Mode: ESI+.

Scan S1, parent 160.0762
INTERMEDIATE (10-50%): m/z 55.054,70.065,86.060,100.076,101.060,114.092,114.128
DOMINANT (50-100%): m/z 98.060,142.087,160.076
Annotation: C10H10NO+; most likely C10H9NO as [M+H]+. No structure assigned. CE 50.

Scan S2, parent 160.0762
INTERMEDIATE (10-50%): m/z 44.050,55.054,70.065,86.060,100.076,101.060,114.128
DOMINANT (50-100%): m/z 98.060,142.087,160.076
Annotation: C10H10NO+; most likely C10H9NO as [M+H]+. No structure assigned. CE 50.

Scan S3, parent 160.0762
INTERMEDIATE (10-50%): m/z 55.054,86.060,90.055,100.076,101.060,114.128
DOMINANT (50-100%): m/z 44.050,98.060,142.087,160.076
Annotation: C10H10NO+; most likely C10H9NO as [M+H]+. No structure assigned. CE 50.

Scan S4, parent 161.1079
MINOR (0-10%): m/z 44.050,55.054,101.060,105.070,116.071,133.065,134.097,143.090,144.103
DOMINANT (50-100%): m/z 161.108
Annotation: Tentative composition C10H13N2+. CE 20.

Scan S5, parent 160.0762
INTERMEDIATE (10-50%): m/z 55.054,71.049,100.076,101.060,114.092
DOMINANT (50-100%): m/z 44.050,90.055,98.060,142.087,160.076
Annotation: Tentative composition C10H10NO+. A better scan would help confirm this. CE 50.

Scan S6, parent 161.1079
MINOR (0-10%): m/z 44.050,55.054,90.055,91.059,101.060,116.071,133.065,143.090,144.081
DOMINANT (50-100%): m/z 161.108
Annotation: Tentative composition C10H13N2+. CE 20.

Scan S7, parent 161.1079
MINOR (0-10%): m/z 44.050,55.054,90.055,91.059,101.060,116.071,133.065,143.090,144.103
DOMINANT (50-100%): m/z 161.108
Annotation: Tentative composition C10H13N2+. CE 20.

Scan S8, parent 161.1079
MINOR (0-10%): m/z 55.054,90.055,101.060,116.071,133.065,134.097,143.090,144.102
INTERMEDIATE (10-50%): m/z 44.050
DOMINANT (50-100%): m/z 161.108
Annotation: Tentative composition C10H13N2+. CE 20.

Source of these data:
Mass spectrometer: Thermo Orbitrap Exploris 480
Study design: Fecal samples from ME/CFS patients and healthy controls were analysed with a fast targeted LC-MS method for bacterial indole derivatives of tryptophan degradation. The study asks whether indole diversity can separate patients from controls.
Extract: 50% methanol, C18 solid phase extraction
Clinical group: healthy control
Material: feces
This injection: condition: Control; sample source: Fecal sample
Study: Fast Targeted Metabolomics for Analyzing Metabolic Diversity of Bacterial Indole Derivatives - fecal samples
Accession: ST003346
